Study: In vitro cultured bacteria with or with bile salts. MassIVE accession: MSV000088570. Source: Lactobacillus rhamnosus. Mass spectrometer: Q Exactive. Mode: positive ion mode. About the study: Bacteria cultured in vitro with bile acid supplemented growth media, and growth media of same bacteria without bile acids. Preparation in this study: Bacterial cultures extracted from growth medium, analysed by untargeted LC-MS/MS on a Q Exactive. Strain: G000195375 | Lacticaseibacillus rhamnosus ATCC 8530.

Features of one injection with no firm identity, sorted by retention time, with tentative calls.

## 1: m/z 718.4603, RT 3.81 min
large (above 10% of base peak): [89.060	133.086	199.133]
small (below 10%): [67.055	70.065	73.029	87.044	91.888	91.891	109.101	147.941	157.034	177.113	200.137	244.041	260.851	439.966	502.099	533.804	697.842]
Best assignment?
Ion C33H68NO15+, likely [M+NH4]+ of C33H64O15; structure open. (p = 0.73).
Annotated peaks: 199.133 C11H19O3+; 133.086 C6H13O3+; 109.101 C8H13+; 89.060 C4H9O2+; 87.044 C4H7O2+; 73.029 C3H5O2+; 67.055 C5H7+

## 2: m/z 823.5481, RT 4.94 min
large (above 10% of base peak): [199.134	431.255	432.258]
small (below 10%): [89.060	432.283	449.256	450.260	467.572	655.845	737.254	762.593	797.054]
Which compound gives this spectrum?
Ion formula probably C48H80KO8+. This ion alone may not settle the call. (p = 0.51).
Annotated peaks: 431.255 C24H40KO4+; 199.134 C11H19O3+

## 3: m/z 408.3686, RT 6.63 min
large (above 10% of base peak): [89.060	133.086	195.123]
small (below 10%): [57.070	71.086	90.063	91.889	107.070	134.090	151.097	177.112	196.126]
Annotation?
[M+NH4]+ of C22H46O5; a weak lead is 2-[2-[2-(2-tetradecoxyethoxy)ethoxy]ethoxy]ethanol, CCCCCCCCCCCCCCOCCOCCOCCOCCO or something close to it. Class: Organooxygen compounds. (p = 0.64).
Possible structures for C22H46O5 [M+NH4]+ (probability): 2-[2-[2-(2-tetradecoxyethoxy)ethoxy]ethoxy]ethanol, CCCCCCCCCCCCCCOCCOCCOCCOCCO, p=0.64; none of these, p=0.36
Annotated peaks: 195.123 C8H19O5+; 151.097 C6H15O4+; 107.070 C4H11O3+

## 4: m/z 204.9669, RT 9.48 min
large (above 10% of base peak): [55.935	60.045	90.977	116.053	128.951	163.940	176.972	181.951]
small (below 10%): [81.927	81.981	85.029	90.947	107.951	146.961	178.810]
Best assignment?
Reads as inorganic or metal-containing ion. (p = 0.65)
